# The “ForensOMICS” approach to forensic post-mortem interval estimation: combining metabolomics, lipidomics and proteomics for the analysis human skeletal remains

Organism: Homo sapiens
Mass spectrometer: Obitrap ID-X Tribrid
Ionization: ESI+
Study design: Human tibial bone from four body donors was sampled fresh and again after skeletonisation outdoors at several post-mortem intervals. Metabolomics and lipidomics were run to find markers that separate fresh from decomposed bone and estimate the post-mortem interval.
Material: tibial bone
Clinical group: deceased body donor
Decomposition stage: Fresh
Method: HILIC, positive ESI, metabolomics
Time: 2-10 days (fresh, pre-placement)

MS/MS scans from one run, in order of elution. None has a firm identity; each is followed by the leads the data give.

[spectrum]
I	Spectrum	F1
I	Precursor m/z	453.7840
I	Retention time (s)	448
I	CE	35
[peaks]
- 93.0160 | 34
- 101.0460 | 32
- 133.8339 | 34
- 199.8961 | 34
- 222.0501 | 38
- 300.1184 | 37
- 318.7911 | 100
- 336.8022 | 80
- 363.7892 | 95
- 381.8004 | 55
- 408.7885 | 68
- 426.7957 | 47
Likely inorganic or metal-containing ion. (p = 0.80)

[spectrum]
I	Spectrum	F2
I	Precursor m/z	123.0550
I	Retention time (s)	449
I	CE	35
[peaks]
- 54.0336 | 5 (C3H4N+ loss of C3H3NO)
- 66.0831 | 5
- 81.0443 | 100 (C4H5N2+ loss of C2H2O)
- 95.0599 | 37 (C5H7N2+ loss of CO)
- 111.0337 | 5
- 123.0547 | 42 (C6H7N2O+ (precursor))
[M+H-H2O]+ of C6H8N2O2, probably imidazole propionate, O=C(O)CCc1c[nH]cn1. (p = 0.81).
Structure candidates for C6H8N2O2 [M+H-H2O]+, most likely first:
  imidazole propionate, O=C(O)CCc1c[nH]cn1, p=81%
  not listed, p=19%

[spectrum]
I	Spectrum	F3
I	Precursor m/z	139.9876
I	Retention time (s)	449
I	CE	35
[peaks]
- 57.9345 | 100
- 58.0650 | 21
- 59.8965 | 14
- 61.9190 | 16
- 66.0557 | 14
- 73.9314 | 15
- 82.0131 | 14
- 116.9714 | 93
Likely inorganic or metal-containing ion. A better scan would help confirm this. (p = 0.78)

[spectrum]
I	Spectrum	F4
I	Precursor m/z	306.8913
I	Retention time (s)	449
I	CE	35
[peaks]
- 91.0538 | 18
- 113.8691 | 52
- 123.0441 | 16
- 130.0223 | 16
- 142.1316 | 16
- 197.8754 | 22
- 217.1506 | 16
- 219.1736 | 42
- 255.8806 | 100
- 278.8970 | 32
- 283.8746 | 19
Likely inorganic or metal-containing ion. (p = 0.80)

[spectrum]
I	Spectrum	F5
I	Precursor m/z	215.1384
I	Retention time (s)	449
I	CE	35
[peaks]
- 70.0648 | 100 (C4H8N+)
- 139.0149 | 4
- 215.1380 | 11 (C10H19N2O3+ (precursor))
Ion formula probably C10H19N2O3+. (p = 0.74).
Structure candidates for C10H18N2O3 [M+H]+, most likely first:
  H-Pro-Val-OH, CC(C)C(NC(=O)C1CCCN1)C(=O)O, p=20%
  not listed, p=80%

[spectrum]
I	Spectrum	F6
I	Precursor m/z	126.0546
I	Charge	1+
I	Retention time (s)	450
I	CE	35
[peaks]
- 53.0383 | 10 (C4H5+ loss of C2H3NO2)
- 54.0336 | 5 (C3H4N+ loss of C3H4O2)
- 55.0175 | 2 (C3H3O+ loss of C3H5NO)
- 55.0540 | 3 (C4H7+ loss of C2HNO2)
- 56.0492 | 6 (C3H6N+ loss of C3H2O2)
- 56.9644 | 5
- 70.0648 | 5 (C4H8N+ loss of C2O2)
- 71.0124 | 7 (C3H3O2+ loss of C3H5N)
- 80.0491 | 4 (C5H6N+ loss of CH2O2)
- 81.0331 | 7 (C5H5O+ loss of CH3NO)
- 84.9592 | 7
- 98.0595 | 3 (C5H8NO+ loss of CO)
- 108.0439 | 4 (C6H6NO+ loss of H2O)
- 109.0280 | 2 (C6H5O2+ loss of NH3)
- 126.0544 | 100 (C6H8NO2+ (precursor))
Ion C6H8NO2+, likely [M+H]+ of C6H7NO2; structure open. (p = 0.78).
Structure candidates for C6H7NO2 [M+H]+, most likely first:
  7-methyl-4H-1,4-oxazepin-5-one, CC1=CC(=O)NC=CO1, p=9%
  2-methyl-4H-1,4-oxazepin-5-one, CC1=CNC(=O)C=CO1, p=6%
  Cc1occc(=O)c1N (in silico), p=4%
  2-methyl-1,4-oxazepin-6-ol, CC1=CN=CC(O)=CO1, p=3%
  Cc1c(N)occc1=O (in silico), p=3%
  not listed, p=75%

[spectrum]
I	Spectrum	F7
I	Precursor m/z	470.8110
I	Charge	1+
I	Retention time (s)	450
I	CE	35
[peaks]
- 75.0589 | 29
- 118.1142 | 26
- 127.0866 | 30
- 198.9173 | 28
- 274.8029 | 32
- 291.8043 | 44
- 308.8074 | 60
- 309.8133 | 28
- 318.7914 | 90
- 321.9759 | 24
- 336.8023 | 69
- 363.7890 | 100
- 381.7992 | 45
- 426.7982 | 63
Likely inorganic or metal-containing ion. (p = 0.80)

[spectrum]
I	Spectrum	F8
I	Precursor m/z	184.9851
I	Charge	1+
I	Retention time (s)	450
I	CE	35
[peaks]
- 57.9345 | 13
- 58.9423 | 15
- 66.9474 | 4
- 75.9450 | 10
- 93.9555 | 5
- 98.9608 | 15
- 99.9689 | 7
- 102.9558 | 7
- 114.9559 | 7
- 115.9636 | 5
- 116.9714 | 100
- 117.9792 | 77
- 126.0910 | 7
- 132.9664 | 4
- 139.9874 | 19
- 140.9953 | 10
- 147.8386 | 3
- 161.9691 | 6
Likely inorganic or metal-containing ion. (p = 0.80)

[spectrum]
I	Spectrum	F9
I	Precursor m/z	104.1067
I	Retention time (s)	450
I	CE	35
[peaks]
- 58.0648 | 19 (C3H8N+ loss of C2H6O)
- 60.0805 | 52 (C3H10N+ loss of C2H4O)
- 62.9287 | 5
- 73.9754 | 5
- 83.0033 | 4
- 97.0502 | 4
- 104.1065 | 100 (C5H14NO+ (precursor))
[M]+ of C5H14NO; best candidate, uncertain: Choline, C[N+](C)(C)CCO. Class: Organonitrogen compounds. (p = 0.57).
Structure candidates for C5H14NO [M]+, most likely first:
  Choline, C[N+](C)(C)CCO, p=57%
  not listed, p=43%

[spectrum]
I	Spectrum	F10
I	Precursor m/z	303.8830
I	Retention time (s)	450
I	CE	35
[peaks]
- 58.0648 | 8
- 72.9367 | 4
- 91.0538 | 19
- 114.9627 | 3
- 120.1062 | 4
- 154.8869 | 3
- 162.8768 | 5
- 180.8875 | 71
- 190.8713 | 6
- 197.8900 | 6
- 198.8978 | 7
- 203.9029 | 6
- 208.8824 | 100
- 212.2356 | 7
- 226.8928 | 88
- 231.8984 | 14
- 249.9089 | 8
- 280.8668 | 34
Likely inorganic or metal-containing ion. (p = 0.80)

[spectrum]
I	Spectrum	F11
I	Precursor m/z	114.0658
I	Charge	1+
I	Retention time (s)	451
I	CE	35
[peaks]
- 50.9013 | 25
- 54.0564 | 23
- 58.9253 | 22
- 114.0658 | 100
The ion is C4H8N3O+. A better scan would help confirm this.

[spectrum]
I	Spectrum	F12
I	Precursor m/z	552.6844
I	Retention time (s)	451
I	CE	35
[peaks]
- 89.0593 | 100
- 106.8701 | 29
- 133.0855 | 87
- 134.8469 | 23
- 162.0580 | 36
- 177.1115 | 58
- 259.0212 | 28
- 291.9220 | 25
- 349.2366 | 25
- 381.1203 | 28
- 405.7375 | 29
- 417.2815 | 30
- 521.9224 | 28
Formula: undetermined. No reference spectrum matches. The spectrum may be mixed.

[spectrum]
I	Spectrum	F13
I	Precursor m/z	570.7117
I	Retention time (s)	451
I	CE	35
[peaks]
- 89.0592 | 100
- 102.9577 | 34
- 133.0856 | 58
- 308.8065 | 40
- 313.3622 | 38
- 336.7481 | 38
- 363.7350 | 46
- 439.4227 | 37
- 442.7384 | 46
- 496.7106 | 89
Likely inorganic or metal-containing ion. A better scan would help confirm this. (p = 0.78)

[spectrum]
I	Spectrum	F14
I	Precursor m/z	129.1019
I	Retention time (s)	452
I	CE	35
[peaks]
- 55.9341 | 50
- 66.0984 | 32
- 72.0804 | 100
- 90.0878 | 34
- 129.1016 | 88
Ion C6H13N2O+, likely [M+H]+ of C6H12N2O; structure open.

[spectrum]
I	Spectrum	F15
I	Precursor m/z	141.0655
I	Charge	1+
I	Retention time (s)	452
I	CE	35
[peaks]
- 57.9345 | 4
- 68.0492 | 4 (C4H6N+ loss of C2H3NO2)
- 81.0443 | 100 (C4H5N2+ loss of C2H4O2)
- 95.0599 | 39 (C5H7N2+ loss of CH2O2)
- 99.0548 | 6 (C4H7N2O+ loss of C2H2O)
- 116.9714 | 10
- 123.0547 | 79 (C6H7N2O+ loss of H2O)
- 141.0653 | 9 (C6H9N2O2+ (precursor))
[M+H]+ of C6H8N2O2; best candidate, uncertain: imidazole propionate, O=C(O)CCc1c[nH]cn1. Class: Azoles. (p = 0.53).
Structure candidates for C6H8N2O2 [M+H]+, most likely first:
  imidazole propionate, O=C(O)CCc1c[nH]cn1, p=53%
  2-(1,2-dihydropyrazin-2-yl)acetic acid, O=C(O)CC1C=NC=CN1, p=5%
  not listed, p=42%

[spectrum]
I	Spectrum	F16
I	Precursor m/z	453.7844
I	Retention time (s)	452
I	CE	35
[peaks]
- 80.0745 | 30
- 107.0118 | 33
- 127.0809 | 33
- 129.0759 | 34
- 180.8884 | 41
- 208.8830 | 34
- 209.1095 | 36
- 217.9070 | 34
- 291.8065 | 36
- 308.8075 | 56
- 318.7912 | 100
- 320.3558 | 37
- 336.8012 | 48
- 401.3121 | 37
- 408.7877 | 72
Likely inorganic or metal-containing ion. A better scan would help confirm this. (p = 0.78)

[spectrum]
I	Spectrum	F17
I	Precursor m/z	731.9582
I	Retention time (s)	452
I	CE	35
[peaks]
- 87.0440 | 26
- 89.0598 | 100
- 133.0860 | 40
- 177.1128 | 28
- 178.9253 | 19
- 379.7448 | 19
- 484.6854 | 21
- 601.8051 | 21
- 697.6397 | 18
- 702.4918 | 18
Formula: undetermined. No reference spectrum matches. The spectrum may be mixed.

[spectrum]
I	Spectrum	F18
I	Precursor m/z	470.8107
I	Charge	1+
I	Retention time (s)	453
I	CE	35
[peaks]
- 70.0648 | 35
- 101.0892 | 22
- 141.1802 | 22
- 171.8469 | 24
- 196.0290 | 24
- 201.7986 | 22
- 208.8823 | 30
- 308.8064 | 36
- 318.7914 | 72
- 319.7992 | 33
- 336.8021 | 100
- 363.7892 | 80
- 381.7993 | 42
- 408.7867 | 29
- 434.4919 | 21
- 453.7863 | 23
Likely inorganic or metal-containing ion. (p = 0.80)

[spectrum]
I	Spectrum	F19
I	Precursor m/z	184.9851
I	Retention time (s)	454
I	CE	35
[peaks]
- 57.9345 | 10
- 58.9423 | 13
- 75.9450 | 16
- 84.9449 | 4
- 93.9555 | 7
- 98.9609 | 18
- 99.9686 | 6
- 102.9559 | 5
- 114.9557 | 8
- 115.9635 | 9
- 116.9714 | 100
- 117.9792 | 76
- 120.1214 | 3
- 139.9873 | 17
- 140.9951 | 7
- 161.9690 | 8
Likely inorganic or metal-containing ion. (p = 0.80)

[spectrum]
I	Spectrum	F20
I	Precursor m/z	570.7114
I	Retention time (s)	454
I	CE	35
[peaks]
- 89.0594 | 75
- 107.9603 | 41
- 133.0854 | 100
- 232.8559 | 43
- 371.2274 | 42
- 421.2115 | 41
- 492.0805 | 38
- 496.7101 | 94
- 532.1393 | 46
Likely inorganic or metal-containing ion. A better scan would help confirm this. (p = 0.78)

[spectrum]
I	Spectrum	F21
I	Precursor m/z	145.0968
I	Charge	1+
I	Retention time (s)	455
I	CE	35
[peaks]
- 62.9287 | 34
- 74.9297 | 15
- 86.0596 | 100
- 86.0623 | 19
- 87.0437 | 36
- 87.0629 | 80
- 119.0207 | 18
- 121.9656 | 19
Ion C6H13N2O2+, likely [M+H]+ of C6H12N2O2; structure open. Much of the strong signal is not assigned to this ion. The spectrum may be mixed.

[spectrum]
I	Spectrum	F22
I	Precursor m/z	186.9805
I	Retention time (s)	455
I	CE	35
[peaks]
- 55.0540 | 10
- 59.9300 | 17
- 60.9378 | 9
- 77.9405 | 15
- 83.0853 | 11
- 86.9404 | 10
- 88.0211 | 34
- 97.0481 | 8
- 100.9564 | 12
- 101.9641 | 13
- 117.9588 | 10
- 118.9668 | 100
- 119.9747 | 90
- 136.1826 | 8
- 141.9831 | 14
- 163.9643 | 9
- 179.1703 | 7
Likely inorganic or metal-containing ion. (p = 0.80) The spectrum may be mixed.

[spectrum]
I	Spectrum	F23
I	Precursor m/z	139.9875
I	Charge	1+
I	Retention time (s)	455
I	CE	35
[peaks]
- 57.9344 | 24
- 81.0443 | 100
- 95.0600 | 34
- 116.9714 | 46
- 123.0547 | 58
Likely inorganic or metal-containing ion. A better scan would help confirm this. (p = 0.78)

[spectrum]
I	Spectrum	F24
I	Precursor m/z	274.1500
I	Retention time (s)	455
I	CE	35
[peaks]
- 70.0647 | 85 (C4H8N+)
- 71.0488 | 36 (C4H7O+)
- 86.0597 | 29 (C4H8NO+)
- 101.9115 | 18
- 112.0860 | 21 (C5H10N3+)
- 115.0862 | 29 (C5H11N2O+)
- 129.1110 | 22
- 184.0504 | 21
- 215.1015 | 32 (C9H15N2O4+ loss of CH5N3)
- 217.2386 | 21
- 229.1289 | 43 (C9H17N4O3+ loss of CH3NO)
- 274.1506 | 100 (C10H20N5O4+ (precursor))
Ion C10H20N5O4+, likely [M+H]+ of C10H19N5O4; structure open. (p = 0.89)

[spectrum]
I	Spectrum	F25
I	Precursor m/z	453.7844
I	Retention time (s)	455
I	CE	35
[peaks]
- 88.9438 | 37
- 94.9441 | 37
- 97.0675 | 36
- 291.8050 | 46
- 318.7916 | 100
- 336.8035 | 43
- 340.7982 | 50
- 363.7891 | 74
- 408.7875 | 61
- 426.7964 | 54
Likely inorganic or metal-containing ion. (p = 0.65)
